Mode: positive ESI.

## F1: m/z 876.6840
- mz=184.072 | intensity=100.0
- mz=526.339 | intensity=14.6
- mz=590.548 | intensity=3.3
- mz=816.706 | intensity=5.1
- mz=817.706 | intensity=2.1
Best ion formula, uncertain: C50H96NNaO7P+. This ion alone may not settle the call. (p = 0.51). RT 23.8 min.

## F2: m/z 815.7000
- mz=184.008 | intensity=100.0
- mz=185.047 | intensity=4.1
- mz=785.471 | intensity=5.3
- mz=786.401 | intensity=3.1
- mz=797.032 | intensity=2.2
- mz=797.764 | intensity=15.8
Best ion formula, uncertain: C47H96N2O6P+. RT 23.9 min.

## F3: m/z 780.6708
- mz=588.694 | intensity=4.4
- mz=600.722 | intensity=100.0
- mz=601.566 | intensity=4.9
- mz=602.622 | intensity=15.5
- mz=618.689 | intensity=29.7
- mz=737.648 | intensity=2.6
Ion formula C47H90NO7+; adduct and structure open. This scan alone may not settle the call. Some main peaks are unassigned, so the spectrum may be mixed. RT 24.0 min.

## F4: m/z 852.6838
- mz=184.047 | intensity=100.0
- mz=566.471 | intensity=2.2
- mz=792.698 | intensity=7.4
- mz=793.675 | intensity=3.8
Best ion formula, uncertain: C50H95NO7P+. This scan alone may not settle the call. Some main peaks are unassigned, so the spectrum may be mixed. RT 24.0 min.

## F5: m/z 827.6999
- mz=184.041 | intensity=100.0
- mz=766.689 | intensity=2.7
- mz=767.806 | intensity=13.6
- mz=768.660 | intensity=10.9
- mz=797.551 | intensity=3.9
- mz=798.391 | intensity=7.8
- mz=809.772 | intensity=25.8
Tentatively the lipid SM 43:2;O2 (C48H95N2O6P, [M+H]+). This scan alone may not settle the call. (p = 0.68). RT 23.8 min.

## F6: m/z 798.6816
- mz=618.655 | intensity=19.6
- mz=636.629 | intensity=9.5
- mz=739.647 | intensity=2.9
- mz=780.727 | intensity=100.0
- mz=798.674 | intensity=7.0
Ion formula C47H92NO8+; adduct and structure open. This scan alone may not settle the call. Some main peaks are unassigned, so the spectrum may be mixed. RT 24.0 min.

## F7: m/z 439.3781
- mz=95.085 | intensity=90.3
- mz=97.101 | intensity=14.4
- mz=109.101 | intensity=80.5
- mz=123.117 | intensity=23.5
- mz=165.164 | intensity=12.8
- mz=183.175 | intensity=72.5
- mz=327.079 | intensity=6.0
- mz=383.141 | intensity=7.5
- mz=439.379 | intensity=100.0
Best ion formula, uncertain: C27H51O4+. Likely class: Glycerolipids. (p = 0.80). RT 24.4 min.
Peaks: m/z 439.379 precursor | m/z 183.175 C12H23O+ | m/z 165.164 C12H21+ | m/z 123.117 C9H15+ | m/z 109.101 C8H13+ | m/z 97.101 C7H13+ | m/z 95.085 C7H11+

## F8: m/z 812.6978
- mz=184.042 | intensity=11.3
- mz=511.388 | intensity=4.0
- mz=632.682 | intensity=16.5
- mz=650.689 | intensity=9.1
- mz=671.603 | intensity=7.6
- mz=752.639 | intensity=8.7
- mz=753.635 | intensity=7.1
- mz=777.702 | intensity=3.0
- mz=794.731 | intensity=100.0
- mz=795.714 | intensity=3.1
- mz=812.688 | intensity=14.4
Best ion formula, uncertain: C48H94NO8+. This scan alone may not settle the call. Some main peaks are unassigned, so the spectrum may be mixed. RT 24.6 min.

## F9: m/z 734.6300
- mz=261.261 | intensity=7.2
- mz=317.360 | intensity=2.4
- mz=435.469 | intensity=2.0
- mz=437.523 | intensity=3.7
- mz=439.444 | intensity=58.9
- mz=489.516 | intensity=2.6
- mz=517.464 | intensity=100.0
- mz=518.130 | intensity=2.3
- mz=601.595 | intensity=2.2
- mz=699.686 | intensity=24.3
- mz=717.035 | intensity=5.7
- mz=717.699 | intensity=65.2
Ion formula C45H84NO6+; adduct and structure open. This scan alone may not settle the call. Some main peaks are unassigned, so the spectrum may be mixed. RT 24.9 min.

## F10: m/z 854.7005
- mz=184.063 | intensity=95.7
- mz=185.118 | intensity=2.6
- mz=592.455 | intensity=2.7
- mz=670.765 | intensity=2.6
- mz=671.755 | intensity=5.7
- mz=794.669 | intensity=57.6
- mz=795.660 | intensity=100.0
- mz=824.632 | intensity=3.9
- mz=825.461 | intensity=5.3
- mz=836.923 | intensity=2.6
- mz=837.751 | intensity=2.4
Best ion formula, uncertain: C50H97NO7P+. This scan alone may not settle the call. RT 24.2 min.

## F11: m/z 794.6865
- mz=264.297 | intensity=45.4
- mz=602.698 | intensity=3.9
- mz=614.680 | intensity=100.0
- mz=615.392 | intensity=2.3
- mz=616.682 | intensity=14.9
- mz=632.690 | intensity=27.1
Best ion formula, uncertain: C48H92NO7+. This scan alone may not settle the call. RT 24.5 min.

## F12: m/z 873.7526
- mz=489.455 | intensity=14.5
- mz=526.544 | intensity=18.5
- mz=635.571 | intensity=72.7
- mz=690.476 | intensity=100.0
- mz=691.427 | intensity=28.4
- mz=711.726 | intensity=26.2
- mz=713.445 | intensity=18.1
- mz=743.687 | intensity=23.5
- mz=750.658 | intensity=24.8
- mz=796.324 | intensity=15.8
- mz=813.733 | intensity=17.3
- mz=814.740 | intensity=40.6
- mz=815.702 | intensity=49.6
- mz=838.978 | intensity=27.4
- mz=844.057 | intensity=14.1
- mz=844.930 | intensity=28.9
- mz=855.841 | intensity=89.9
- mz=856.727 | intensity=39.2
Mass differences fit NH3 to 856.727, C2H4O2 to 813.733. RT 24.3 min.

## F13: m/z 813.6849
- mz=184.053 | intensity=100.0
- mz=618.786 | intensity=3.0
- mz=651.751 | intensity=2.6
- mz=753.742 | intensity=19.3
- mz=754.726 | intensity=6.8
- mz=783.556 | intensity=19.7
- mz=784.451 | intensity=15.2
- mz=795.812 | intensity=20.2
Probably SM 42:2;O2, C47H93N2O6P, as [M+H]+. This scan alone may not settle the call. (p = 0.75). RT 23.8 min.

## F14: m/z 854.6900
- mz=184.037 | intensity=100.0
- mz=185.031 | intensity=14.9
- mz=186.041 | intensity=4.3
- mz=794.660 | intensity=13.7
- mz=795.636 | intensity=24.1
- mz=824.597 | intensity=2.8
Tentatively the lipid PC O-42:4 (C50H94NO7P, [M+H]+). What was isolated is the M+2 isotope of that ion. (p = 0.61). RT 24.0 min.

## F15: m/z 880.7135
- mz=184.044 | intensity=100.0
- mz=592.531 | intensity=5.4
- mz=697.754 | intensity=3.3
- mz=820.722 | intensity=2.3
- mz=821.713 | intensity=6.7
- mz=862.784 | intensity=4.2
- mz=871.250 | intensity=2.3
Best ion formula, uncertain: C52H99NO7P+. This scan alone may not settle the call. (p = 0.78). RT 24.3 min.
Peaks: m/z 821.713 C51H98O5P+ (CHNO2 lost) | m/z 592.531 C37H70NO4+

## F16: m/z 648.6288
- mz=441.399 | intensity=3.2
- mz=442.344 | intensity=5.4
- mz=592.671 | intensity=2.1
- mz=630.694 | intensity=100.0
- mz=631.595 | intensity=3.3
Best ion formula, uncertain: C42H82NO3+. This scan alone may not settle the call. RT 24.7 min.

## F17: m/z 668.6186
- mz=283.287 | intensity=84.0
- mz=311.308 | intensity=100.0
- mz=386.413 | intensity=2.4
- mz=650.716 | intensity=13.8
Ion formula C41H82NO5+; adduct and structure open. This scan alone may not settle the call. RT 23.9 min.

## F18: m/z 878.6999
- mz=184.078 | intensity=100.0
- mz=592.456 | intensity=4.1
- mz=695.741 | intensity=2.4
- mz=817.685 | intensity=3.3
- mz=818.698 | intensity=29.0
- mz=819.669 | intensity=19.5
Best ion formula, uncertain: C52H97NO7P+. Some main peaks are unassigned, so the spectrum may be mixed. RT 24.1 min.

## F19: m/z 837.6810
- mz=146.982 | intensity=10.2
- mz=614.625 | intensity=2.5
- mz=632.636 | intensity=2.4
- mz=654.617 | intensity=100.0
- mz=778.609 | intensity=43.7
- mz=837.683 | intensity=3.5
Probably SM 42:1;O2, C47H95N2O6P, as [M+Na]+. (p = 0.83). RT 24.4 min.
Peaks: m/z 837.683 precursor | m/z 778.609 C44H86NNaO6P+ (C3H9N lost) | m/z 146.982 C2H5NaO4P+

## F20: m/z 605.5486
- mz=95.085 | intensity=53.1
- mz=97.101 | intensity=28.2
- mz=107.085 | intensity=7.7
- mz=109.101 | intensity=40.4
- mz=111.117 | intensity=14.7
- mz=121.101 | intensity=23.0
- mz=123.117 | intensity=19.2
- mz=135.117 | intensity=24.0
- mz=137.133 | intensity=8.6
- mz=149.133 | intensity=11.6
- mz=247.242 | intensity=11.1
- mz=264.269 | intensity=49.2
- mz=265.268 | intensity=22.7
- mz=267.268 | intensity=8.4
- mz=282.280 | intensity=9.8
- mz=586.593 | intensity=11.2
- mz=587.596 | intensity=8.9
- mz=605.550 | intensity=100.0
Ion C39H73O4+, likely [M+H-H2O]+ of C39H74O5; structure open. This scan alone may not settle the call. (p = 0.76). RT 24.3 min.
Peaks: m/z 605.550 precursor | m/z 267.268 C18H35O+ | m/z 247.242 C18H31+ | m/z 149.133 C11H17+ | m/z 137.133 C10H17+ | m/z 135.117 C10H15+ | m/z 123.117 C9H15+ | m/z 121.101 C9H13+ | m/z 111.117 C8H15+ | m/z 109.101 C8H13+ | m/z 107.085 C8H11+ | m/z 97.101 C7H13+ | m/z 95.085 C7H11+

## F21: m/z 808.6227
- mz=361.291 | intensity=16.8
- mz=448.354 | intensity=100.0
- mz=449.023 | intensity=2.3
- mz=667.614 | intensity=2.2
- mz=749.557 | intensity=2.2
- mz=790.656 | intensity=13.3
Ion formula C47H87NO7P+; adduct and structure open. Likely class: Glycerophospholipids. This scan alone may not settle the call. (p = 0.97). RT 24.1 min.
Peaks: m/z 448.354 C24H51NO4P+ | m/z 361.291 C27H37+

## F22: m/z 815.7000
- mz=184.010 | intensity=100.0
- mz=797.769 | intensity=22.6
Best ion formula, uncertain: C47H96N2O6P+. RT 24.7 min.

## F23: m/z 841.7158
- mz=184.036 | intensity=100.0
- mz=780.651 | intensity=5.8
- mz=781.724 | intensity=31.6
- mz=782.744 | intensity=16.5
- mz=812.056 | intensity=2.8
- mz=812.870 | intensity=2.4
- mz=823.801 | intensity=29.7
Best ion formula, uncertain: C49H98N2O6P+. This scan alone may not settle the call. RT 24.4 min.

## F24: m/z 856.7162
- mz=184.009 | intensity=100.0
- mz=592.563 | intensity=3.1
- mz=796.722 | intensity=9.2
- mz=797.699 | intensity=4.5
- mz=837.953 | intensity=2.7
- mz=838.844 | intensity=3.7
Ion formula C50H99NO7P+; adduct and structure open. This scan alone may not settle the call. RT 24.8 min.

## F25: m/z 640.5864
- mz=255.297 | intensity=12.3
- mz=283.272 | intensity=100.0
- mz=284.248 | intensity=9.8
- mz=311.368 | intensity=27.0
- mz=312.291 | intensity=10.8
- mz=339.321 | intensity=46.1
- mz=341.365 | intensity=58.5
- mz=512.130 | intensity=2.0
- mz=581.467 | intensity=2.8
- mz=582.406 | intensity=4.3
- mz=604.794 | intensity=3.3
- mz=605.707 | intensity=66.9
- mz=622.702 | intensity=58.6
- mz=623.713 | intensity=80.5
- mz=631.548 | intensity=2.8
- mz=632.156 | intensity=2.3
Best ion formula, uncertain: C39H78NO5+. Some main peaks are unassigned, so the spectrum may be mixed. RT 24.4 min.

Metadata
Sample origin: Homo sapiens
Mass spectrometer: LTQ Velos ETD
Method: LC-MS/MS lipidomics, positive mode
Material: blood plasma
Clinical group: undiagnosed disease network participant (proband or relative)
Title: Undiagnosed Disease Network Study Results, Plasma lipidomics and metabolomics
